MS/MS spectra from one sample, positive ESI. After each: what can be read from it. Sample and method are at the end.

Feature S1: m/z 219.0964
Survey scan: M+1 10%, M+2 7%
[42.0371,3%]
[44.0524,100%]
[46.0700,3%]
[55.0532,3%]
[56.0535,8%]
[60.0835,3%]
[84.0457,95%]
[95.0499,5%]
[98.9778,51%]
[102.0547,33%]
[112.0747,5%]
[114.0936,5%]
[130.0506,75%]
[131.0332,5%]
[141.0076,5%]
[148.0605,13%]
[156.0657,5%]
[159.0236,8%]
Ion C8H15N2O5+, likely [M+H]+ of C8H14N2O5; structure open. Likely class: Carboxylic acids and derivatives. It comes off at 6.6 min.
Ranked candidates for C8H14N2O5 [M+H]+: Alanine glutamate, CC(N)C(=O)NC(CCC(=O)O)C(=O)O: 0.43; CC(NC(=O)CCC(N)C(=O)O)C(=O)O: 0.05; none of these: 0.52
Fragment ions: 84.0457 C4H6NO+ loss of C4H9NO4; 95.0499 C6H7O+ loss of C2H8N2O4; 102.0547 C4H8NO2+ loss of C4H7NO3; 114.0936 C6H12NO+ loss of C2H3NO4; 130.0506 C5H8NO3+ loss of C3H7NO2; 148.0605 C5H10NO4+ loss of C3H5NO; 156.0657 C7H10NO3+ loss of CH5NO2

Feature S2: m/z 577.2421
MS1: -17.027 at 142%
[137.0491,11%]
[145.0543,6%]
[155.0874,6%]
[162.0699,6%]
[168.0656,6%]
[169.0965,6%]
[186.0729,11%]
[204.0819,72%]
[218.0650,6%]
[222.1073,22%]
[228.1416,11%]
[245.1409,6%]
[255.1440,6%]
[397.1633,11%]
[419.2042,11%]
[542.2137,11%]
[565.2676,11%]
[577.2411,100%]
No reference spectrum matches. No confident formula. Neutral losses: H2O + NH3 to 542.2137. By mass alone: 155.0874 C12H11+. It comes off at 6.5 min.

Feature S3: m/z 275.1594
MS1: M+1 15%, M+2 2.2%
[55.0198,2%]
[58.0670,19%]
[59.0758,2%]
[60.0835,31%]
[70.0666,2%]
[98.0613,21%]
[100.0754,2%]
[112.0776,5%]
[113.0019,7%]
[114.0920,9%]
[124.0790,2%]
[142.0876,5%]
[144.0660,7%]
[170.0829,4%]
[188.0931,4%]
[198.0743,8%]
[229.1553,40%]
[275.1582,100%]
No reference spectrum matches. No confident formula. Neutral losses: CH2O2 to 229.1553. By mass alone: 58.0670 C3H8N+. It comes off at 6.5 min.

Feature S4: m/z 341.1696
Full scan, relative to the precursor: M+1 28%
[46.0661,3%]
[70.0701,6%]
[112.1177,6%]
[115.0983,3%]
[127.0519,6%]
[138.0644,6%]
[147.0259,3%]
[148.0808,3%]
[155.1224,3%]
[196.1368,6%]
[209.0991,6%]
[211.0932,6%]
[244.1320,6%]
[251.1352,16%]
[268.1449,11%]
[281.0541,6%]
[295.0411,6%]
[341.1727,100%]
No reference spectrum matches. No confident formula. By mass alone: 46.0661 C2H8N+. It comes off at 6.5 min.

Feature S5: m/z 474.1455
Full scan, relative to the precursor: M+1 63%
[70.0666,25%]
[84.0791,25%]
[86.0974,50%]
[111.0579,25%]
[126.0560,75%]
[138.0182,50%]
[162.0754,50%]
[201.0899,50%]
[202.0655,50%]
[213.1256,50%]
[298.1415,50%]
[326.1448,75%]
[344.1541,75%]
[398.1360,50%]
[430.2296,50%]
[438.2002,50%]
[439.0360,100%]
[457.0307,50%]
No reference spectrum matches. No confident formula. By mass alone: 86.0974 C5H12N+, 70.0666 C4H8N+. It comes off at 6.6 min.

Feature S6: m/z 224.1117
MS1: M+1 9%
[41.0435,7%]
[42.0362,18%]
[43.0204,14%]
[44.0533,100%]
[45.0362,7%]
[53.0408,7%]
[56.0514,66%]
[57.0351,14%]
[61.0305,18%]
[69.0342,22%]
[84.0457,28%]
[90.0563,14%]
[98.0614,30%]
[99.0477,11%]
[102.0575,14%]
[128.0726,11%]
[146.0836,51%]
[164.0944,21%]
Ion C8H18NO6+, likely [M+H]+ of C8H17NO6; structure open. It comes off at 6.6 min.
Ranked candidates for C8H17NO6 [M+H]+: N-(1,3,4,5,6-pentahydroxyhexan-2-yl)acetamide, CC(=O)NC(CO)C(O)C(O)C(O)CO: 0.38; OCC(O)N1CC(O)C(O)C(O)C1CO: 0.04; none of these: 0.58
Fragment ions: 56.0514 C3H6N+ loss of C5H12O6; 57.0351 C3H5O+ loss of C5H13NO5; 69.0342 C4H5O+ loss of C4H13NO5; 84.0457 C4H6NO+ loss of C4H12O5; 90.0563 C3H8NO2+ loss of C5H10O4; 98.0614 C5H8NO+ loss of C3H10O5; 128.0726 C6H10NO2+ loss of C2H8O4; 146.0836 C6H12NO3+ loss of C2H6O3; 164.0944 C6H14NO4+ loss of C2H4O2

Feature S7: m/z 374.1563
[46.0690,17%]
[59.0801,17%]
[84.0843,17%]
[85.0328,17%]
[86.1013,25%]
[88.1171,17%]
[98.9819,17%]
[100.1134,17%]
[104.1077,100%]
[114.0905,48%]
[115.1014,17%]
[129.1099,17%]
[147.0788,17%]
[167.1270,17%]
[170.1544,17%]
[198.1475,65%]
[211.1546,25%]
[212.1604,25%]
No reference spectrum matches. No confident formula. By mass alone: 104.1077 C5H14NO+, 100.1134 C6H14N+. It comes off at 6.6 min.

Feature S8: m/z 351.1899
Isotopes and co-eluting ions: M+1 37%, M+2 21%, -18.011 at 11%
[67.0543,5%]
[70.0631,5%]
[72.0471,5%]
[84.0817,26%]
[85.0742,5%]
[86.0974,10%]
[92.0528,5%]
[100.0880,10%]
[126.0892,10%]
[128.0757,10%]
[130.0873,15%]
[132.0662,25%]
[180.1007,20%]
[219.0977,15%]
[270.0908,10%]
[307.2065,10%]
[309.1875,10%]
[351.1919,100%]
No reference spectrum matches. Ranked ion formulas (unconfirmed): C18H27N2O5+ (73% of fragment height). If C18H27N2O5+: main product ions: 307.2065 C17H27N2O3+, 219.0977 C8H15N2O5+, 132.0662 C5H10NO3+, 130.0873 C6H12NO2+, 86.0974 C5H12N+, 84.0817 C5H10N+, 67.0543 C5H7+. Neutral losses: CO2 to 307.2065. It comes off at 6.5 min.

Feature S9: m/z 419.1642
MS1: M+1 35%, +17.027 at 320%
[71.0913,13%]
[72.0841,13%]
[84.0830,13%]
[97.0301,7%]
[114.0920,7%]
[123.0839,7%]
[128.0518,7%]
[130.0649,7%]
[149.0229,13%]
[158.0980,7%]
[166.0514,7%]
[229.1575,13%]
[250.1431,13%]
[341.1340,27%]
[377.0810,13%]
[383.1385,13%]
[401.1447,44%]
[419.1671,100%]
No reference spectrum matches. No confident formula. By mass alone: 158.0980 C11H12N+, 84.0830 C5H10N+. It comes off at 6.6 min.

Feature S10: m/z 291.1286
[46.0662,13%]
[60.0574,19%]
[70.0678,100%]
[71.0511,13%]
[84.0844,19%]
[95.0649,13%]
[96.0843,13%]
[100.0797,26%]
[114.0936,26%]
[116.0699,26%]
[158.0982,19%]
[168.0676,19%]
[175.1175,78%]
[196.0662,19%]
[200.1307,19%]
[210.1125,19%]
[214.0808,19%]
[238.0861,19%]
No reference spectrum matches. No confident formula. By mass alone: 158.0982 C11H12N+, 71.0511 C4H7O+, 46.0662 C2H8N+. It comes off at 6.6 min.

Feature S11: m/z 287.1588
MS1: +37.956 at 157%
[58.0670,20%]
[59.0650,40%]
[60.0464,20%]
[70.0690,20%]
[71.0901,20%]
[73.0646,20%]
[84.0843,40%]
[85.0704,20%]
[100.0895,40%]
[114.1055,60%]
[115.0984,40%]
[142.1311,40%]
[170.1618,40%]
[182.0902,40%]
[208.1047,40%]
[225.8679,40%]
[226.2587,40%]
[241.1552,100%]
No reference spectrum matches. No confident formula. Neutral losses: CH2O2 to 241.1552. By mass alone: 60.0464 C2H6NO+, 58.0670 C3H8N+. It comes off at 6.6 min.

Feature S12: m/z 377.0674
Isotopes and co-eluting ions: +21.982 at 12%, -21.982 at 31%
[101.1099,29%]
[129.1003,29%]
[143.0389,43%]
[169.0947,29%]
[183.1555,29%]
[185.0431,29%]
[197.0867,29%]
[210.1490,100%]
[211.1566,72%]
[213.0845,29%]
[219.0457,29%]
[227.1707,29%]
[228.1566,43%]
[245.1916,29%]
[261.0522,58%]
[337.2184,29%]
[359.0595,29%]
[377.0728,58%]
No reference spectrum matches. No confident formula. Neutral losses: H2O to 359.0595. It comes off at 6.6 min.

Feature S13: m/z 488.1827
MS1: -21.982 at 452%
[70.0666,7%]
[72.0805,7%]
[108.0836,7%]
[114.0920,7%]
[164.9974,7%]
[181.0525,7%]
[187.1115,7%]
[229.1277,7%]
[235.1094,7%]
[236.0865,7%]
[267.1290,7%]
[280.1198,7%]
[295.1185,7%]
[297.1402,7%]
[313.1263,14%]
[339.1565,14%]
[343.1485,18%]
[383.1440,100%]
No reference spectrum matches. No confident formula. By mass alone: 72.0805 C4H10N+, 70.0666 C4H8N+. It comes off at 6.5 min.

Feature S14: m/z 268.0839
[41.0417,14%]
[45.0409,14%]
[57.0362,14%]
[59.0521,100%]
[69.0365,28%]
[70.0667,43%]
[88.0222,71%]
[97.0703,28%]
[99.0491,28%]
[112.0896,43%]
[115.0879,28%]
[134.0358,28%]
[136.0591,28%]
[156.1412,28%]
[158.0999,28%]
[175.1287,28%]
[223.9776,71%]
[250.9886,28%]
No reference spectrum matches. No confident formula. Neutral losses: C6H12O6 to 88.0222. By mass alone: 115.0879 C5H11N2O+, 70.0667 C4H8N+. It comes off at 6.6 min.

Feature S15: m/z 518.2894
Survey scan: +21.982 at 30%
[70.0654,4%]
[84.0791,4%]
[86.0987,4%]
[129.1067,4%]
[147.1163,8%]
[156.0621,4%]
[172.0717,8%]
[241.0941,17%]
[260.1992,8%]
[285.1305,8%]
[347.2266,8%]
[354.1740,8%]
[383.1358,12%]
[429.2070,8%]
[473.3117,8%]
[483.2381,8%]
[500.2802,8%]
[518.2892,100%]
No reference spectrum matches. No confident formula. By mass alone: 172.0717 C6H10N3O3+, 86.0987 C5H12N+, 70.0654 C4H8N+. It comes off at 6.5 min.

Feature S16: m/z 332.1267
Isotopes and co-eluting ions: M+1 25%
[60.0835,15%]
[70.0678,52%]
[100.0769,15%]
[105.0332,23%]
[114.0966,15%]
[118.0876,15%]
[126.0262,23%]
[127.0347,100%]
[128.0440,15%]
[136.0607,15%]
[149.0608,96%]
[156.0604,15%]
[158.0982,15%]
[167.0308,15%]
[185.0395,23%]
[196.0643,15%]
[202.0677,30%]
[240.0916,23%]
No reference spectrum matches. No confident formula. By mass alone: 158.0982 C11H12N+, 118.0876 C5H12NO2+. It comes off at 6.6 min.

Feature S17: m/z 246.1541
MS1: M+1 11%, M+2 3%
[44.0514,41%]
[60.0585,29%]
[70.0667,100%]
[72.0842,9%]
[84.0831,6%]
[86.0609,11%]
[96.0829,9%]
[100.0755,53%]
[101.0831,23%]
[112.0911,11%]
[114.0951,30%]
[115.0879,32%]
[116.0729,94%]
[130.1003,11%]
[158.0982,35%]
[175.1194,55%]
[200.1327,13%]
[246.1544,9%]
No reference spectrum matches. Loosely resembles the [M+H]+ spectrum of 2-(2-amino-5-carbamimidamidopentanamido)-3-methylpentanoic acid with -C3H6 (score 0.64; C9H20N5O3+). No confident formula. By mass alone: 116.0729 C5H10NO2+, 96.0829 C6H10N+, 86.0609 C4H8NO+, 70.0667 C4H8N+. It comes off at 6.6 min.

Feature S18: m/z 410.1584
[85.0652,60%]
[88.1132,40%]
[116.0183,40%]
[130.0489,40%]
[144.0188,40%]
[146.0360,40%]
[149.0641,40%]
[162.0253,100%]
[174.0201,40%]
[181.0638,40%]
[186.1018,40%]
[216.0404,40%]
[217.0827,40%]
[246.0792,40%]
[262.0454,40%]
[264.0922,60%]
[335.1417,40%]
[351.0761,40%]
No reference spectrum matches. No confident formula. By mass alone: 88.1132 C5H14N+. It comes off at 6.6 min.

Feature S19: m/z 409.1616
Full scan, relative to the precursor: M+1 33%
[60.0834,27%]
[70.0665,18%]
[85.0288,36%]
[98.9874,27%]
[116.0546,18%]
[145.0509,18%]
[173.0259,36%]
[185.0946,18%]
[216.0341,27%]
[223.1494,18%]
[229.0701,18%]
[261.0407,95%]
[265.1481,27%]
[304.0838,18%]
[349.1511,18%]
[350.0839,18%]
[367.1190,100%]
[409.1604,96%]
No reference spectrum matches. No confident formula. Neutral losses: C3H6 to 367.1190. By mass alone: 70.0665 C4H8N+. It comes off at 6.5 min.

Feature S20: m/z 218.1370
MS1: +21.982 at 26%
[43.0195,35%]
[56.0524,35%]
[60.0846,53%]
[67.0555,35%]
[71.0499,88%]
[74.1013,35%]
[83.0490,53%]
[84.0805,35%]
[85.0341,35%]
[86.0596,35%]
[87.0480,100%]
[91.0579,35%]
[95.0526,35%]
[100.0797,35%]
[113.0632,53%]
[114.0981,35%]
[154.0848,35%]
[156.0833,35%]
Ion formula probably C10H20NO4+. Much of the strong signal is not assigned to this ion. It comes off at 6.6 min.

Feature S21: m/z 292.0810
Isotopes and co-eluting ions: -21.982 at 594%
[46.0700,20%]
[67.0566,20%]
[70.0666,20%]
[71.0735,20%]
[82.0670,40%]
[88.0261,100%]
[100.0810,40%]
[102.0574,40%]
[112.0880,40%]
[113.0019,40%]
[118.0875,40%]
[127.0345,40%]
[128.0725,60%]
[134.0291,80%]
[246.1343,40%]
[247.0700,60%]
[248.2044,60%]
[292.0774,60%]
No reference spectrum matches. No confident formula. By mass alone: 118.0875 C5H12NO2+, 82.0670 C5H8N+, 70.0666 C4H8N+. It comes off at 6.6 min.

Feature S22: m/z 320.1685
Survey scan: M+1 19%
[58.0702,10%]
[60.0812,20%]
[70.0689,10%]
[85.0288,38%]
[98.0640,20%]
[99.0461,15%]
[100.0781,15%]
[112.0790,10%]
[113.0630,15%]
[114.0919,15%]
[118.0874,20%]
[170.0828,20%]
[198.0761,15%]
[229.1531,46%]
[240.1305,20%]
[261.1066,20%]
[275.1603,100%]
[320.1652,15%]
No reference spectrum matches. No confident formula. By mass alone: 118.0874 C5H12NO2+, 99.0461 C5H7O2+, 60.0812 C3H10N+. It comes off at 6.5 min.

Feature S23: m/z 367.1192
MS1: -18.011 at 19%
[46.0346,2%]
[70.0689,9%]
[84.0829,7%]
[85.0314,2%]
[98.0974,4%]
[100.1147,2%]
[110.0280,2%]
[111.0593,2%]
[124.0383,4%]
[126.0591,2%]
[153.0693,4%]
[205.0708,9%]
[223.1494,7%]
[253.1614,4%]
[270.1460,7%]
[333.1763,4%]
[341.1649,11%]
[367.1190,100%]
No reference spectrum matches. No confident formula. Neutral losses: C6H10O5 to 205.0708. By mass alone: 98.0974 C6H12N+, 84.0829 C5H10N+. It comes off at 6.5 min.

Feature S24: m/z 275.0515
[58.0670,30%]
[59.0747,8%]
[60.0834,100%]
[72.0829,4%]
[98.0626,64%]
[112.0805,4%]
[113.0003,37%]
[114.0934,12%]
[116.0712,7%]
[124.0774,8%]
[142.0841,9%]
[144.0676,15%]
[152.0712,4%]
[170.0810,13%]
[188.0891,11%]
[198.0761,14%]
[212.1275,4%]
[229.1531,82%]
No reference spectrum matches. No confident formula. Neutral losses: C6H10O5 to 113.0003. By mass alone: 116.0712 C5H10NO2+, 58.0670 C3H8N+. It comes off at 6.5 min.

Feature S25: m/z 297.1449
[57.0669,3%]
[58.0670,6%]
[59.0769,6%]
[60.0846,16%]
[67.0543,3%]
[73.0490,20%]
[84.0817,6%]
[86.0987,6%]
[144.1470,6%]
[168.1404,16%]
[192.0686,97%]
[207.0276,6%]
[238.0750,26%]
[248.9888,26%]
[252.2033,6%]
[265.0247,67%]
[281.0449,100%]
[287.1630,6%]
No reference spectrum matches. No confident formula. Neutral losses: C3H9N to 238.0750. By mass alone: 86.0987 C5H12N+, 84.0817 C5H10N+, 58.0670 C3H8N+. It comes off at 6.6 min.

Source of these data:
Species: Haliotis discus hannai
Instrument: ABI Sciex 5600 TripleTOF
Material: hepatopancreas
Acclimation: 30 °C for 62 days
Method: positive ion mode, HILIC
Treatment: 31 °C acute heat for 3 hours
This injection: heat exposure: group H exposure to 31°C for 3hours; chromatography: HILIC; Acquity UPLC BEH Amide (100 x 2.1mm, 1.7µm)
Title: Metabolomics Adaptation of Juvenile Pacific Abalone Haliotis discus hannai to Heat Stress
